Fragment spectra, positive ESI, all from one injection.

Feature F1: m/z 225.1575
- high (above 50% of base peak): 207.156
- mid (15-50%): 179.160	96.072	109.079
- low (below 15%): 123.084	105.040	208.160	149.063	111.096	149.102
Best ion formula, uncertain: C12H21N2O2+. A better scan would help confirm this. Some main peaks are unassigned, so the spectrum may be mixed. Observed at 2.8 min.

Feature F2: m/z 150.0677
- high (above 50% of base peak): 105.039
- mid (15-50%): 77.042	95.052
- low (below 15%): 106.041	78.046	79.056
Best ion formula, uncertain: C7H8N3O+. A better scan would help confirm this. Some main peaks are unassigned, so the spectrum may be mixed. Observed at 2.8 min.

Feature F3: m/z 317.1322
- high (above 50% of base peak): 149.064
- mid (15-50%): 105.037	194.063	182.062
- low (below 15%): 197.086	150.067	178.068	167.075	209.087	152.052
Best ion formula, uncertain: C18H19O5+. The selected precursor is its M+2 isotope peak. Observed at 2.5 min.

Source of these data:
Source: Homo sapiens
Instrument: maXis
Preparation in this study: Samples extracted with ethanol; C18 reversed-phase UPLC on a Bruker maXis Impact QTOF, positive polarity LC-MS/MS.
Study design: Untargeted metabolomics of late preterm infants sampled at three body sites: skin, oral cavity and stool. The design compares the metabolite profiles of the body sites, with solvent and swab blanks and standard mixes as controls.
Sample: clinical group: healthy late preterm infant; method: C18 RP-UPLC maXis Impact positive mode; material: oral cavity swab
